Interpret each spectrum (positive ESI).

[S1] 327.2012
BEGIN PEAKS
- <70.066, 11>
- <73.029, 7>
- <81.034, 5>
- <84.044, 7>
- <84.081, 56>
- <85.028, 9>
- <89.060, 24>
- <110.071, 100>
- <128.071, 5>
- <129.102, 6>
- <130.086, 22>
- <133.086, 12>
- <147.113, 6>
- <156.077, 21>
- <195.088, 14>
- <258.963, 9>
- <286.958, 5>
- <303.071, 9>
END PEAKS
Low-mass fragments fit 147.113 C6H15N2O2+, 133.086 C6H13O3+, 130.086 C6H12NO2+, 89.060 C4H9O2+, 85.028 C4H5O2+, 84.081 C5H10N+, 84.044 C4H6NO+, 81.034 C5H5O+, 73.029 C3H5O2+, 70.066 C4H8N+. Commonly read as 89.060 (polyethylene glycol unit), 84.081 (lysine or pipecolate immonium), though other structures fit. Eluted at 0.2 min.

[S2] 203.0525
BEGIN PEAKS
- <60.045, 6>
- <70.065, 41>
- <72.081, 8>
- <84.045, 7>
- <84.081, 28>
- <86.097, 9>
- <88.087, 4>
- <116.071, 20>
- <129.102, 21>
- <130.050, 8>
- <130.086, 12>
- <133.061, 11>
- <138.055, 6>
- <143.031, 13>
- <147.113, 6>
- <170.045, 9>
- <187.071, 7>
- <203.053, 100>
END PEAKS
Precursor loses C2H4O2 to 143.031. Low-mass fragments fit 130.050 C5H8NO3+, 84.045 C4H6NO+, 60.045 C2H6NO+. Commonly read as 84.045 (glutamate or glutamine fragment), though other structures fit. Eluted at 0.3 min.

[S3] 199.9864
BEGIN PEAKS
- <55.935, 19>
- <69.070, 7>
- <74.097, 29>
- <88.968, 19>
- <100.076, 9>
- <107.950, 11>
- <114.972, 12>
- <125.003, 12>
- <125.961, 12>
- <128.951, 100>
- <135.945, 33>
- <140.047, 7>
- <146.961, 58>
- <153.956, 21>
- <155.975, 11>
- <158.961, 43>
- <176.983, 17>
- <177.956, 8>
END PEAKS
Likely inorganic or metal-containing ion. Estimated probability 0.80. Eluted at 0.1 min.

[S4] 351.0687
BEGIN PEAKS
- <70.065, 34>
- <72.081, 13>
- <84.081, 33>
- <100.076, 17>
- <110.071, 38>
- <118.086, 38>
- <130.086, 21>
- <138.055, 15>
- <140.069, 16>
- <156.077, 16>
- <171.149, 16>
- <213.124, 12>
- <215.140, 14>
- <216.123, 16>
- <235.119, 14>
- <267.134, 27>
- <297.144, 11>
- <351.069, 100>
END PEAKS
Low-mass fragments fit 118.086 C5H12NO2+, 100.076 C5H10NO+, 84.081 C5H10N+, 72.081 C4H10N+, 70.065 C4H8N+. Commonly read as 84.081 (lysine or pipecolate immonium), 70.065 (proline immonium), though other structures fit. Eluted at 0.3 min.

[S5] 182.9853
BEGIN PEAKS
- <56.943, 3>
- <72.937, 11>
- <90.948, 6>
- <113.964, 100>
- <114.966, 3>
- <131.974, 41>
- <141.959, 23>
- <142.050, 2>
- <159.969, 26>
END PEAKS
Likely inorganic or metal-containing ion. Estimated probability 0.80. Eluted at 0.1 min.

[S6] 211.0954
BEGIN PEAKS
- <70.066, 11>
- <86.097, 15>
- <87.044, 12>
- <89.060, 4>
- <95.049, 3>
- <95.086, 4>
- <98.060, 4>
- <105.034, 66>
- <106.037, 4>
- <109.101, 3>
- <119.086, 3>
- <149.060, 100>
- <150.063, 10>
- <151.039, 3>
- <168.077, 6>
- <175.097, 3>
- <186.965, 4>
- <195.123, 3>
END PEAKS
Low-mass fragments fit 87.044 C4H7O2+, 70.066 C4H8N+. Eluted at 0.1 min.

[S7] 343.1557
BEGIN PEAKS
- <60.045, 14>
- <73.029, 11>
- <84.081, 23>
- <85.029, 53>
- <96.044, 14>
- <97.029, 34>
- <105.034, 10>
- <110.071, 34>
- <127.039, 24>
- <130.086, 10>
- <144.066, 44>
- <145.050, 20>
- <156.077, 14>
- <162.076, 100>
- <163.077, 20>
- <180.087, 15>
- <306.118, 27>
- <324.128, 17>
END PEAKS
Low-mass fragments fit 85.029 C4H5O2+, 84.081 C5H10N+, 73.029 C3H5O2+, 60.045 C2H6NO+. Commonly read as 84.081 (lysine or pipecolate immonium), though other structures fit. Eluted at 0.2 min.

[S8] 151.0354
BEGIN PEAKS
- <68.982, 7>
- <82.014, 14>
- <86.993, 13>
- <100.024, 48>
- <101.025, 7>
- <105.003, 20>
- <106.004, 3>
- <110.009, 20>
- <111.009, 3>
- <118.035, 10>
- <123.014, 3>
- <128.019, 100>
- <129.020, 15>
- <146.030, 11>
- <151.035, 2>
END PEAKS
Likely magnesium adduct ion: MgC5H7N2O2+. Estimated probability 0.79. Eluted at 0.2 min.

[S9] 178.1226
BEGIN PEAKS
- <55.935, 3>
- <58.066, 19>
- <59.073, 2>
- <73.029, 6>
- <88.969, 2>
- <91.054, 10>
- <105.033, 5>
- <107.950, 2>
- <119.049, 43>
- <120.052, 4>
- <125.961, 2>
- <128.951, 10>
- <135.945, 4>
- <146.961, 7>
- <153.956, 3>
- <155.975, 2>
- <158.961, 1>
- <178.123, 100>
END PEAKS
Tentatively trimethyl(phenacyl)azanium, C[N+](C)(C)CC(=O)c1ccccc1 or a related isomer (C11H16NO, [M]+). Estimated probability 0.51. Eluted at 0.1 min.
Chance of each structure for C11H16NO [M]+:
  45% trimethyl(phenacyl)azanium, C[N+](C)(C)CC(=O)c1ccccc1
  55% not listed
Fragment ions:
  58.066 = C3H8N+ loss of C8H8O
  91.054 = C7H7+ loss of C4H9NO
  105.033 = C7H5O+ loss of C4H11N
  119.049 = C8H7O+ loss of C3H9N
  178.123 = C11H16NO+ precursor

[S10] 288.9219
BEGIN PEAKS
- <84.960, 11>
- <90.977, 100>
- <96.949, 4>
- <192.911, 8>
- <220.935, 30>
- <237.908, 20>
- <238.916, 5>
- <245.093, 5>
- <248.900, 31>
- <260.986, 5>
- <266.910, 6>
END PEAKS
Likely inorganic or metal-containing ion. Estimated probability 0.80. Eluted at 0.1 min.

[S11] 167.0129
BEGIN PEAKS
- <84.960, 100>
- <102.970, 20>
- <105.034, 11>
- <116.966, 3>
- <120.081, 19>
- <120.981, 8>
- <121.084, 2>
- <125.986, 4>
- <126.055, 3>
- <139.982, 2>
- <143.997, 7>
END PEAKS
Likely inorganic or metal-containing ion. Estimated probability 0.80. Eluted at 0.1 min.

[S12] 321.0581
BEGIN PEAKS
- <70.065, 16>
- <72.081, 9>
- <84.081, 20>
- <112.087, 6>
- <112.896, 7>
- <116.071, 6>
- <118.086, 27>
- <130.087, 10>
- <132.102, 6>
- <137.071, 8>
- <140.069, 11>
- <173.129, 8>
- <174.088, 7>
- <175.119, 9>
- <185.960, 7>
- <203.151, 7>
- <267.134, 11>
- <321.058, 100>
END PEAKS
Low-mass fragments fit 130.087 C6H12NO2+, 118.086 C5H12NO2+, 116.071 C5H10NO2+, 84.081 C5H10N+, 72.081 C4H10N+, 70.065 C4H8N+. Commonly read as 84.081 (lysine or pipecolate immonium), 70.065 (proline immonium), though other structures fit. Eluted at 0.3 min.

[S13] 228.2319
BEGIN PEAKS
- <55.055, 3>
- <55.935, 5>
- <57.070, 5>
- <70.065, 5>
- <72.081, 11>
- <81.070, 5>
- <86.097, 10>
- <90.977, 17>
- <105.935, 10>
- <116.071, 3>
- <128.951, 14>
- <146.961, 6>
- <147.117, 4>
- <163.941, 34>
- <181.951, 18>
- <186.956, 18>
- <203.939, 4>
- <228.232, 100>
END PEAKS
Likely inorganic or metal-containing ion. Estimated probability 0.80. Eluted at 0.1 min.

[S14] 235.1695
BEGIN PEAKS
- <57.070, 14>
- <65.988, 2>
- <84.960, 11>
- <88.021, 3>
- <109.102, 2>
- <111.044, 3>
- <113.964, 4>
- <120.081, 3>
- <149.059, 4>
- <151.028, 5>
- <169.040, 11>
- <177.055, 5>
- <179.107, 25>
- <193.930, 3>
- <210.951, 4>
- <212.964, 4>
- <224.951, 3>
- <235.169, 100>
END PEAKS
Precursor loses C4H8 to 179.107. Low-mass fragments fit 57.070 C4H9+. Eluted at 0.1 min.

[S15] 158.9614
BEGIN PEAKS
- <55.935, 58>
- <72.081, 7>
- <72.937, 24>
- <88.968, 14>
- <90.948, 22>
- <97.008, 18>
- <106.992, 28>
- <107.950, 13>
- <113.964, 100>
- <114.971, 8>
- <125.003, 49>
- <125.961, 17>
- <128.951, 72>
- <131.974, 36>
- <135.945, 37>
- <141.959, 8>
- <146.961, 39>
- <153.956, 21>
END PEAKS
Likely inorganic or metal-containing ion. Estimated probability 0.80. Eluted at 0.1 min.

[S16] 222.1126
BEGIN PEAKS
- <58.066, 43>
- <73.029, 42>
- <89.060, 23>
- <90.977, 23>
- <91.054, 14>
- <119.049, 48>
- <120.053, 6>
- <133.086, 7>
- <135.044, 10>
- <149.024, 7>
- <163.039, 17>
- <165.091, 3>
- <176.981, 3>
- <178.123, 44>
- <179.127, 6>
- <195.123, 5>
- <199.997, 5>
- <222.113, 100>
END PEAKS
Tentative composition C12H16NO3+. Estimated probability 0.61. Eluted at 0.1 min.
Fragment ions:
  58.066 = C3H8N+ loss of C9H8O3
  73.029 = C3H5O2+ loss of C9H11NO
  91.054 = C7H7+ loss of C5H9NO3
  119.049 = C8H7O+ loss of C4H9NO2
  135.044 = C8H7O2+ loss of C4H9NO
  149.024 = C8H5O3+ loss of C4H11N
  163.039 = C9H7O3+ loss of C3H9N
  165.091 = C10H13O2+ loss of C2H3NO
  178.123 = C11H16NO+ loss of CO2
  222.113 = C12H16NO3+ precursor

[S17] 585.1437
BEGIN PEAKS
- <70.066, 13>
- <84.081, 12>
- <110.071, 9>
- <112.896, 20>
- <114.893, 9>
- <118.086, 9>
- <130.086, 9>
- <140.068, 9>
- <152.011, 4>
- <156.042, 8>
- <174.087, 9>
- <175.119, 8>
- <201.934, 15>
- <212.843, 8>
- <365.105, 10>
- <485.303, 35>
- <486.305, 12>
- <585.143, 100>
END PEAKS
Low-mass fragments fit 174.087 C6H12N3O3+, 118.086 C5H12NO2+, 110.071 C5H8N3+, 84.081 C5H10N+, 70.066 C4H8N+. Commonly read as 110.071 (histidine immonium), 84.081 (lysine or pipecolate immonium), 70.066 (proline immonium), though other structures fit. Eluted at 0.3 min.

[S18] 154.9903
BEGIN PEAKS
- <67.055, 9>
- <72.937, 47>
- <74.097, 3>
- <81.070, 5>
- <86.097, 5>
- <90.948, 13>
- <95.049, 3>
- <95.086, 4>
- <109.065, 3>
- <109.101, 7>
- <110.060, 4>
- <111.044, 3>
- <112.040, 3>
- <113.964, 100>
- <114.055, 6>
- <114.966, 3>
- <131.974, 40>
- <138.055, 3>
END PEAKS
Likely inorganic or metal-containing ion. Estimated probability 0.80. Eluted at 0.2 min.

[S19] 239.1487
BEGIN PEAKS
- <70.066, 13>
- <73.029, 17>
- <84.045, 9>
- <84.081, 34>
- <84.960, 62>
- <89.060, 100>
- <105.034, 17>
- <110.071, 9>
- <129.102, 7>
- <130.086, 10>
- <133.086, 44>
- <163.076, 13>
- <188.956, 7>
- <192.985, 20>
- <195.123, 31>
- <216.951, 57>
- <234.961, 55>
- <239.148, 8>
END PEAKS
Low-mass fragments fit 89.060 C4H9O2+, 84.081 C5H10N+, 84.045 C4H6NO+, 70.066 C4H8N+. Commonly read as 89.060 (polyethylene glycol unit), 84.081 (lysine or pipecolate immonium), though other structures fit. Eluted at 0.2 min.

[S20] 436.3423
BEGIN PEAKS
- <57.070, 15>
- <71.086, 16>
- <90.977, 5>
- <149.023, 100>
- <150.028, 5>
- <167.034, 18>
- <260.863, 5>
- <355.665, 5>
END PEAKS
Likely formula C26H42O4 ([M+NH4]+, ion C26H46NO4+). Estimated probability 0.92. Eluted at 0.1 min.
Chance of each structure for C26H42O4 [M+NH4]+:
  11% Dinonyl phthalate, CCCCCCCCCOC(=O)c1ccccc1C(=O)OCCCCCCCCC
  5% Octyl decyl phthalate, CCCCCCCCCCOC(=O)c1ccccc1C(=O)OCCCCCCCC
  4% 1-O-heptyl 2-O-undecyl benzene-1,2-dicarboxylate, CCCCCCCCCCCOC(=O)c1ccccc1C(=O)OCCCCCCC
  3% bis(2-ethylheptyl) benzene-1,2-dicarboxylate, CCCCCC(CC)COC(=O)c1ccccc1C(=O)OCC(CC)CCCCC
  77% not listed
Fragment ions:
  57.070 = C4H9+
  71.086 = C5H11+
  149.023 = C8H5O3+
  167.034 = C8H7O4+

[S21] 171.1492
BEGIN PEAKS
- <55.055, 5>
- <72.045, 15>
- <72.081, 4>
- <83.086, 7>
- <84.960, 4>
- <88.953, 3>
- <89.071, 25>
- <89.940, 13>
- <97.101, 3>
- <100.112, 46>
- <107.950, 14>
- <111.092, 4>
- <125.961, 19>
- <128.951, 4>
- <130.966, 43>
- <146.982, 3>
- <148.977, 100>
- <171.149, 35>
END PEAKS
Tentative composition C9H19N2O+. Some main peaks are unassigned, so the spectrum may be mixed. Eluted at 0.0 min.

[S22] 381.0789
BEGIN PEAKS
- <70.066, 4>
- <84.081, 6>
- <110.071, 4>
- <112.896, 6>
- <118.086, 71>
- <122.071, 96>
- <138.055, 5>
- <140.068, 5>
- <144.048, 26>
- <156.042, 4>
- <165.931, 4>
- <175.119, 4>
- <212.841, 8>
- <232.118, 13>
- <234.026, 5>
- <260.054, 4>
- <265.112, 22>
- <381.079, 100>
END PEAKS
Low-mass fragments fit 118.086 C5H12NO2+, 84.081 C5H10N+. Eluted at 0.3 min.

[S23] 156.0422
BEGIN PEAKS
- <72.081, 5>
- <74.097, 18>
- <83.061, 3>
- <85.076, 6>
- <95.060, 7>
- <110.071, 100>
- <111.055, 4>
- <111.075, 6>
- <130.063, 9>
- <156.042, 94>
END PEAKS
Low-mass fragments fit 72.081 C4H10N+. Eluted at 0.2 min.

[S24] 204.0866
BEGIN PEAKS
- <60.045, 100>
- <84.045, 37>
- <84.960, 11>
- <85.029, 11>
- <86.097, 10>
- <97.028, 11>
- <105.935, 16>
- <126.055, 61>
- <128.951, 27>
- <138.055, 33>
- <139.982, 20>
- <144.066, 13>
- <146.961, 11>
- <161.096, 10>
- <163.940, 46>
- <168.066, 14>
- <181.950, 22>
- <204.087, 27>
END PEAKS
Tentatively N-acetylglucosamine, CC(=O)NC1C(O)OC(CO)C(O)C1O or a related isomer (C8H15NO6, [M+H-H2O]+). Estimated probability 0.53. Eluted at 0.1 min.
Chance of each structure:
  20% N-acetylglucosamine, CC(=O)NC1C(O)OC(CO)C(O)C1O as [M+H-H2O]+
  8% N-Acetyl-glucopyranosylamine, CC(=O)NC1OC(CO)C(O)C(O)C1O as [M+H-H2O]+
  6% CC1=NC2C(O1)OC(CO)C(O)C2O as [M+H]+
  4% N-Acetyl-D-Mannosamine, CC(=O)NC(C=O)C(O)C(O)C(O)CO as [M+H-H2O]+
  62% not listed
Fragment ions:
  60.045 = C2H6NO+ loss of C6H8O4
  84.045 = C4H6NO+ loss of C4H8O4
  85.029 = C4H5O2+ loss of C4H9NO3
  86.097 = C5H12N+ loss of C3H2O5
  97.028 = C5H5O2+ loss of C3H9NO3
  126.055 = C6H8NO2+ loss of C2H6O3
  138.055 = C7H8NO2+ loss of CH6O3
  144.066 = C6H10NO3+ loss of C2H4O2
  168.066 = C8H10NO3+ loss of 2 H2O
  204.087 = C8H14NO5+ precursor

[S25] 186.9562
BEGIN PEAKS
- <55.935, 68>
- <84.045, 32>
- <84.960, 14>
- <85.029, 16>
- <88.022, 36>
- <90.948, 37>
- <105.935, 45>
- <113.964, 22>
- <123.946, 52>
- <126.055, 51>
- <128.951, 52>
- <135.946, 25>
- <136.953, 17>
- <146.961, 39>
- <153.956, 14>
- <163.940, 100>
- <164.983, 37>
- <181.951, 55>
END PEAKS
Likely inorganic or metal-containing ion. Estimated probability 0.80. Eluted at 0.1 min.

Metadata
Sample origin: Mus musculus
Instrument: QExactive
Material: feces
Strain: DBA/2J
Time: 1 week
Data set: Mouse Paroxetine administration
